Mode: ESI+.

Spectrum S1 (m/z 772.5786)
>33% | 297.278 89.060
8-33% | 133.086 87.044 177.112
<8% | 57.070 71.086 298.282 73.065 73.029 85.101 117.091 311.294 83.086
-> Ion C39H82NO13+, likely [M+NH4]+ of C39H78O13; structure open. RT 492 s.
Ranked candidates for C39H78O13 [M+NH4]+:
CCCCCCCCCCCCCCCCC(=O)OCCOCCOCCOCCOCCOCCOCCOCCOCCOCCOCCO (in silico) 19%
other 81%
Peak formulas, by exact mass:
57.070 = C4H9+
71.086 = C5H11+
73.029 = C3H5O2+
73.065 = C4H9O+
85.101 = C6H13+
87.044 = C4H7O2+
89.060 = C4H9O2+
297.278 = C19H37O2+

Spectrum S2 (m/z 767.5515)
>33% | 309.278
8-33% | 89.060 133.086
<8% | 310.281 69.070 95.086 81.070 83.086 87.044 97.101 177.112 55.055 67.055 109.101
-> Tentative composition C40H79O13+. RT 484 s.
Ranked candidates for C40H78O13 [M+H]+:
CCCCCCCCC=CCCCCCCCC(=O)OCCOCCOCCOCCOCCOCCOCCOCCOCCOCCOCCO (in silico) 14%
other 86%
Peak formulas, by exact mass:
69.070 = C5H9+
89.060 = C4H9O2+
309.278 = C20H37O2+

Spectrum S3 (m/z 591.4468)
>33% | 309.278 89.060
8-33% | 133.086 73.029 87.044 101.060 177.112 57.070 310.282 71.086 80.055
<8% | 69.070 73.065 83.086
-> Ion C32H63O9+, likely [M+H]+ of C32H62O9; structure open. RT 491 s.
Ranked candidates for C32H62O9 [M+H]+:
CCCCCCCCC=CCCCCCCCC(=O)OCCOCCOCCOCCOCCOCCOCCO (in silico) 20%
other 80%
Peak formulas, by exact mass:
57.070 = C4H9+
69.070 = C5H9+
71.086 = C5H11+
73.029 = C3H5O2+
73.065 = C4H9O+
83.086 = C6H11+
87.044 = C4H7O2+
101.060 = C5H9O2+
309.278 = C20H37O2+

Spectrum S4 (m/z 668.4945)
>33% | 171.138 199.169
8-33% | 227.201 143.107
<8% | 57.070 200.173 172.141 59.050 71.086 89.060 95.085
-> [M+NH4]+ of C34H66O11; best candidate, uncertain: CCCCCCCCCC(=O)OCCOCCOCCOCCOCCOCCOCCOCCOC(=O)CCCCCCC. RT 490 s.
Ranked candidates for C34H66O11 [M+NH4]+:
CCCCCCCCCC(=O)OCCOCCOCCOCCOCCOCCOCCOCCOC(=O)CCCCCCC 52%
CCCCCCCCCC(=O)OCCOCCOCCOCCOCCOCCOCCOCCOC(=O)C(CC)CCCC 18%
other 30%
Peak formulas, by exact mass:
57.070 = C4H9+
143.107 = C8H15O2+
171.138 = C10H19O2+
199.169 = C12H23O2+
227.201 = C14H27O2+

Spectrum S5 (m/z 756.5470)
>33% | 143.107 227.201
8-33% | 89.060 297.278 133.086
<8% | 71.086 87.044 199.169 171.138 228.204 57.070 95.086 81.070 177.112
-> [M+NH4]+ of C38H74O13; probably CCCCCCCCCCCC(=O)OCCOCCOCCOCCOCCOCCOCCOCCOCCOCCOC(=O)CCCCC or a near isomer. Class: Glycerolipids. RT 488 s.
Ranked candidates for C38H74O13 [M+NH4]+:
CCCCCCCCCCCC(=O)OCCOCCOCCOCCOCCOCCOCCOCCOCCOCCOC(=O)CCCCC 73%
other 27%
Peak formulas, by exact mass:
57.070 = C4H9+
71.086 = C5H11+
87.044 = C4H7O2+
89.060 = C4H9O2+
143.107 = C8H15O2+
171.138 = C10H19O2+
199.169 = C12H23O2+
227.201 = C14H27O2+
297.278 = C19H37O2+

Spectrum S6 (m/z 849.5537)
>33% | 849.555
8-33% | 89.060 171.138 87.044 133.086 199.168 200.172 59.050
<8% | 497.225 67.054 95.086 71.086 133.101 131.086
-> Tentatively CCCCCCCCCC(=O)OCCOCCOCCOCCOCCOCCOCCOCCOCCOCCOCCOCCOC(=O)CCCCCCC or a related isomer (C42H82O15, [M+Na]+). This ion alone may not settle the call. RT 479 s.
Peak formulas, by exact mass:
59.050 = C3H7O+
67.054 = C5H7+
71.086 = C5H11+
87.044 = C4H7O2+
89.060 = C4H9O2+
95.086 = C7H11+
131.086 = C10H11+
171.138 = C10H19O2+
199.168 = C12H23O2+
497.225 = C21H37O13+
849.555 = precursor

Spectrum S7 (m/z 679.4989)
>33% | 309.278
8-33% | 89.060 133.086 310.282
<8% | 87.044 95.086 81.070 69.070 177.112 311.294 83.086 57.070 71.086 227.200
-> Tentatively CCCCCCCCC=CCCCCCCCC(=O)OCCOCCOCCOCCOCCOCCOCCOCCOCCO or a related isomer (C36H70O11, [M+H]+). RT 488 s.
Ranked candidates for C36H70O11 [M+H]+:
CCCCCCCCC=CCCCCCCCC(=O)OCCOCCOCCOCCOCCOCCOCCOCCOCCO 63%
other 37%
Peak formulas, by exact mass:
69.070 = C5H9+
81.070 = C6H9+
87.044 = C4H7O2+
89.060 = C4H9O2+
95.086 = C7H11+
309.278 = C20H37O2+

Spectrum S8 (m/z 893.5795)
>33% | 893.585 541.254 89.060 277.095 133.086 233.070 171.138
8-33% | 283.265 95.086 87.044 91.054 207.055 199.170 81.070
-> Tentative composition C44H86NaO16+. This ion alone may not settle the call. RT 476 s.
Peak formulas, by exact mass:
81.070 = C6H9+
87.044 = C4H7O2+
89.060 = C4H9O2+
91.054 = C7H7+
95.086 = C7H11+
171.138 = C10H19O2+
199.170 = C12H23O2+
893.585 = precursor

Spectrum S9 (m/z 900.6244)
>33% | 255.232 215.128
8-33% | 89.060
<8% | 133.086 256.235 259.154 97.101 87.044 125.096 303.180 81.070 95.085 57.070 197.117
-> Ion C45H90NO16+, likely [M+NH4]+ of C45H86O16; structure open. RT 475 s.
Ranked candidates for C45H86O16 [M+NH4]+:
CCCCCCCCCCCCCC(=O)OCCOCCOCCOCCOCCOCCOCCOCCOCCOCCOCCOC(=O)CCCCCCCC(=O)O (in silico) 17%
other 83%
Peak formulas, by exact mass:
89.060 = C4H9O2+
215.128 = C11H19O4+
255.232 = C16H31O2+
259.154 = C13H23O5+

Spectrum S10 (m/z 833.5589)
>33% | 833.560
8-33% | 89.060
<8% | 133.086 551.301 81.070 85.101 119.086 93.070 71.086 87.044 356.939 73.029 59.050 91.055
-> Tentative composition C42H82NaO14+. This ion alone may not settle the call. RT 483 s.
Peak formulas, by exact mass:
59.050 = C3H7O+
71.086 = C5H11+
73.029 = C3H5O2+
81.070 = C6H9+
85.101 = C6H13+
87.044 = C4H7O2+
89.060 = C4H9O2+
91.055 = C7H7+
93.070 = C7H9+
119.086 = C9H11+
833.560 = precursor

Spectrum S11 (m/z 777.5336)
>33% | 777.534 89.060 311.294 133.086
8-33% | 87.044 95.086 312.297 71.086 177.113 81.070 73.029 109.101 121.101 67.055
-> Ion C39H78NaO13+, likely [M+Na]+ of C39H78O13; structure open. This ion alone may not settle the call. RT 490 s.
Peak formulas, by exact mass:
67.055 = C5H7+
71.086 = C5H11+
73.029 = C3H5O2+
81.070 = C6H9+
87.044 = C4H7O2+
89.060 = C4H9O2+
95.086 = C7H11+
109.101 = C8H13+
121.101 = C9H13+
311.294 = C20H39O2+
777.534 = precursor

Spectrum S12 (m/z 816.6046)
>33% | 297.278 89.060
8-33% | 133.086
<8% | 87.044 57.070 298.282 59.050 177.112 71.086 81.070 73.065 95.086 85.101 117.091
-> Ion C41H86NO14+, likely [M+NH4]+ of C41H82O14; structure open. RT 489 s.
Ranked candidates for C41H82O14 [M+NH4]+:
CCCCCCCCCCCCCCCCC(=O)OCCOCCOCCOCCOCCOCCOCCOCCOCCOCCOCCOCCO (in silico) 13%
other 87%
Peak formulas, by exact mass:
57.070 = C4H9+
59.050 = C3H7O+
71.086 = C5H11+
87.044 = C4H7O2+
89.060 = C4H9O2+
297.278 = C19H37O2+

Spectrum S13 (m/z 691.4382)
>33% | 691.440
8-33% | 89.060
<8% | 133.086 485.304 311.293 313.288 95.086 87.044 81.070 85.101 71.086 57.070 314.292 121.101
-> By mass alone: 121.101 C9H13+, 95.086 C7H11+, 89.060 C4H9O2+, 87.044 C4H7O2+, 85.101 C6H13+, 81.070 C6H9+, 71.086 C5H11+, 57.070 C4H9+. Commonly read as 89.060 (polyethylene glycol unit), though other structures fit. Tentative formulas, best first: C34H63N2O12+ 0.14. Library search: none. RT 480 s.

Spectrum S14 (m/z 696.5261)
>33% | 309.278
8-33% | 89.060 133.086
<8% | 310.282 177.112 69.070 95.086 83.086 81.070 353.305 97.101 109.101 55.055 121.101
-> Tentatively CCCCCCCCC=CCCCCCCCC(=O)OCCOCCOCCOCCOCCOCCOCCOCCOCCO or a related isomer (C36H70O11, [M+NH4]+). RT 487 s.
Ranked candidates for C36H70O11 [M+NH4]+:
CCCCCCCCC=CCCCCCCCC(=O)OCCOCCOCCOCCOCCOCCOCCOCCOCCO 65%
other 35%
Peak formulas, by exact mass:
89.060 = C4H9O2+
309.278 = C20H37O2+

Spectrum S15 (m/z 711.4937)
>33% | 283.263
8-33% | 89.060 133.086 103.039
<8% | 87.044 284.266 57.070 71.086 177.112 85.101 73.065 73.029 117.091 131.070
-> By mass alone: 103.039 C4H7O3+, 89.060 C4H9O2+, 87.044 C4H7O2+, 71.086 C5H11+, 57.070 C4H9+. Commonly read as 89.060 (polyethylene glycol unit), though other structures fit. Tentative formulas, best first: C40H72O8P+ 0.23. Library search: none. RT 477 s.

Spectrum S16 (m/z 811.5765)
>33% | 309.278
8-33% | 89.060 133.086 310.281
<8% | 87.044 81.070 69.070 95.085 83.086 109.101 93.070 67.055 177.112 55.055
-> Tentatively CCCCCCCCC=CCCCCCCCC(=O)OCCOCCOCCOCCOCCOCCOCCOCCOCCOCCOCCOCCO or a related isomer (C42H82O14, [M+H]+). RT 483 s.
Ranked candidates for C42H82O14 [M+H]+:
CCCCCCCCC=CCCCCCCCC(=O)OCCOCCOCCOCCOCCOCCOCCOCCOCCOCCOCCOCCO 62%
CCCCCCCCC=CCCCCCCCC(=O)C(O)COCCOCCOCCOCCOCCOCCOCCOCCOCCOCCOCCO 4%
other 34%
Peak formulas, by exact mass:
69.070 = C5H9+
81.070 = C6H9+
87.044 = C4H7O2+
89.060 = C4H9O2+
95.085 = C7H11+
309.278 = C20H37O2+

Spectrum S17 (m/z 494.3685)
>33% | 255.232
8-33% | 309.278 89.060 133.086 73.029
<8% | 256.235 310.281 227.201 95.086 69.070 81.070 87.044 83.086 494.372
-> By mass alone: 89.060 C4H9O2+, 73.029 C3H5O2+. Commonly read as 89.060 (polyethylene glycol unit), though other structures fit. Tentative formulas, best first: C25H52NO8+ 0.40. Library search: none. RT 475 s.

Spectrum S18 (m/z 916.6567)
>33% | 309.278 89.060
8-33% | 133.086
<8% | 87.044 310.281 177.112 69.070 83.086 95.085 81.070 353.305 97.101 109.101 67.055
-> [M+NH4]+ of C46H90O16; probably CCCCCCCCC=CCCCCCCCC(=O)OCCOCCOCCOCCOCCOCCOCCOCCOCCOCCOCCOCCOCCOCCO or a near isomer. RT 480 s.
Ranked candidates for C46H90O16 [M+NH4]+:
CCCCCCCCC=CCCCCCCCC(=O)OCCOCCOCCOCCOCCOCCOCCOCCOCCOCCOCCOCCOCCOCCO 74%
other 26%
Peak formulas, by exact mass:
69.070 = C5H9+
83.086 = C6H11+
87.044 = C4H7O2+
89.060 = C4H9O2+
309.278 = C20H37O2+

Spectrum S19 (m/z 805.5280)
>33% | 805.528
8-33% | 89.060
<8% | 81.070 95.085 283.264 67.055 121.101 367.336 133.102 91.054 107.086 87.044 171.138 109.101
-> Tentatively CCCCCCCCCCCC(=O)OCCOCCOCCOCCOCCOCCOCCOCCOCCOCCOCCOC(=O)CCCCC or a related isomer (C40H78O14, [M+Na]+). This ion alone may not settle the call. RT 481 s.
Peak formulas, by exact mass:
67.055 = C5H7+
81.070 = C6H9+
87.044 = C4H7O2+
89.060 = C4H9O2+
91.054 = C7H7+
95.085 = C7H11+
107.086 = C8H11+
109.101 = C8H13+
121.101 = C9H13+
171.138 = C10H19O2+
283.264 = C18H35O2+
367.336 = C27H43+
805.528 = precursor

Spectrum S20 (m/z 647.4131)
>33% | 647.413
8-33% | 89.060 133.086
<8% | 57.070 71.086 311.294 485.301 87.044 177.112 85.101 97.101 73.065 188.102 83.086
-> By mass alone: 97.101 C7H13+, 89.060 C4H9O2+, 87.044 C4H7O2+, 85.101 C6H13+, 83.086 C6H11+, 73.065 C4H9O+, 71.086 C5H11+, 57.070 C4H9+. Commonly read as 89.060 (polyethylene glycol unit), though other structures fit. Formula: undetermined. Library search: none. RT 482 s.

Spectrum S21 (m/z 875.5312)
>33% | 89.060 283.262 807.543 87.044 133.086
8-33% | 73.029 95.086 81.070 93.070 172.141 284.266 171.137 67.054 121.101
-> By mass alone: 121.101 C9H13+, 95.086 C7H11+, 93.070 C7H9+, 89.060 C4H9O2+, 87.044 C4H7O2+, 81.070 C6H9+, 73.029 C3H5O2+, 67.054 C5H7+. Commonly read as 89.060 (polyethylene glycol unit), though other structures fit. Formula: undetermined. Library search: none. RT 476 s.

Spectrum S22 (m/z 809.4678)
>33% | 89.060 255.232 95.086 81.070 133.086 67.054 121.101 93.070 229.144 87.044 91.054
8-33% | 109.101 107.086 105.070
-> By mass alone: 121.101 C9H13+, 109.101 C8H13+, 107.086 C8H11+, 105.070 C8H9+, 95.086 C7H11+, 93.070 C7H9+, 91.054 C7H7+, 89.060 C4H9O2+, 87.044 C4H7O2+, 81.070 C6H9+, 67.054 C5H7+. Commonly read as 91.054 (benzyl or tropylium), 89.060 (polyethylene glycol unit), though other structures fit. Formula: undetermined. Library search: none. RT 486 s.

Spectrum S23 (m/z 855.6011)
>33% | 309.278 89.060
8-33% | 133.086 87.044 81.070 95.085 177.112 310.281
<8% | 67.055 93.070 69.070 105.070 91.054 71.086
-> Tentative composition C44H87O15+. RT 482 s.
Ranked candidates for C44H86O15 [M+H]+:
CCCCCCCCC=CCCCCCCCC(=O)OCCOCCOCCOCCOCCOCCOCCOCCOCCOCCOCCOCCOCCO (in silico) 19%
other 81%
Peak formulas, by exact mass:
67.055 = C5H7+
69.070 = C5H9+
71.086 = C5H11+
81.070 = C6H9+
87.044 = C4H7O2+
89.060 = C4H9O2+
91.054 = C7H7+
93.070 = C7H9+
95.085 = C7H11+
105.070 = C8H9+
309.278 = C20H37O2+

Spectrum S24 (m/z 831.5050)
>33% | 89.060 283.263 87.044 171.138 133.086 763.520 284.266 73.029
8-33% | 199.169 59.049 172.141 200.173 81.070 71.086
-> Tentative composition C48H72NaO10+. This spectrum alone may not be enough to confirm it. RT 478 s.
Peak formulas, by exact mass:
59.049 = C3H7O+
71.086 = C5H11+
73.029 = C3H5O2+
81.070 = C6H9+
87.044 = C4H7O2+
171.138 = C10H19O2+
199.169 = C12H23O2+
283.263 = C18H35O2+

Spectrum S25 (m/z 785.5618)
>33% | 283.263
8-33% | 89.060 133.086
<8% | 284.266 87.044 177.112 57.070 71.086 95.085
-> [M+H]+ of C40H80O14; probably CCCCCCCCCCCCCCCC(=O)OCCOCCOCCOCCOCCOCCOCCOCCOCCOCCOCCOCCO or a near isomer. RT 475 s.
Ranked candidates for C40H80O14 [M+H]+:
CCCCCCCCCCCCCCCC(=O)OCCOCCOCCOCCOCCOCCOCCOCCOCCOCCOCCOCCO 72%
other 28%
Peak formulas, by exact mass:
89.060 = C4H9O2+
283.263 = C18H35O2+

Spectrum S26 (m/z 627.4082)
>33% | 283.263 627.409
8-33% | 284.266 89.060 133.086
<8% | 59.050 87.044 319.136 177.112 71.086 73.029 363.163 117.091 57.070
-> Tentative composition C32H60NaO10+. RT 486 s.
Ranked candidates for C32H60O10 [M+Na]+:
Tween 80, CCCCCCCCC=CCCCCCCCC(=O)OCCOCC(OCCO)C1OCC(OCCO)C1OCCO 14%
CCCCCCCCC=CCCCCCCCC(=O)OCCOCCOCCOCCOCCOCCOCC(=O)O (in silico) 3%
other 83%
Peak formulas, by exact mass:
59.050 = C3H7O+
87.044 = C4H7O2+
89.060 = C4H9O2+
283.263 = C18H35O2+
319.136 = C12H24NaO8+
627.409 = precursor

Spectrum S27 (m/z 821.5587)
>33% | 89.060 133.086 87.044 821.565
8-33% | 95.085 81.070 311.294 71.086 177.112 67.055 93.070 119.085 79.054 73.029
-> Ion C41H82NaO14+, likely [M+Na]+ of C41H82O14; structure open. This ion alone may not settle the call. RT 489 s.
Peak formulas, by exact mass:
67.055 = C5H7+
71.086 = C5H11+
73.029 = C3H5O2+
79.054 = C6H7+
81.070 = C6H9+
87.044 = C4H7O2+
89.060 = C4H9O2+
93.070 = C7H9+
95.085 = C7H11+
119.085 = C9H11+
311.294 = C20H39O2+
821.565 = precursor

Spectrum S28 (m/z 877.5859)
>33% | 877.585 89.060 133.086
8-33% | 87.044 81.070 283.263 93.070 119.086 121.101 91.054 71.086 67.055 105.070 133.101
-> Tentative composition C44H86NaO15+. This ion alone may not settle the call. RT 482 s.
Peak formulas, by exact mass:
67.055 = C5H7+
71.086 = C5H11+
81.070 = C6H9+
87.044 = C4H7O2+
89.060 = C4H9O2+
91.054 = C7H7+
93.070 = C7H9+
105.070 = C8H9+
119.086 = C9H11+
121.101 = C9H13+
283.263 = C18H35O2+
877.585 = precursor

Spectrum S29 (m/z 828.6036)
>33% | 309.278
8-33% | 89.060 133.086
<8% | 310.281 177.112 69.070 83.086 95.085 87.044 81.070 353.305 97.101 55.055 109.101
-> Tentatively CCCCCCCCC=CCCCCCCCC(=O)OCCOCCOCCOCCOCCOCCOCCOCCOCCOCCOCCOCCO or a related isomer (C42H82O14, [M+NH4]+). RT 483 s.
Ranked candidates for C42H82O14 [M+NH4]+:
CCCCCCCCC=CCCCCCCCC(=O)OCCOCCOCCOCCOCCOCCOCCOCCOCCOCCOCCOCCO 69%
other 31%
Peak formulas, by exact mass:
89.060 = C4H9O2+
309.278 = C20H37O2+

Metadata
Instrument: Q Exactive
Study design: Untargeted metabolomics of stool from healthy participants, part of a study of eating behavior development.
Run type: blank
Method: C18 RP-UHPLC, Q Exactive, positive mode
Title: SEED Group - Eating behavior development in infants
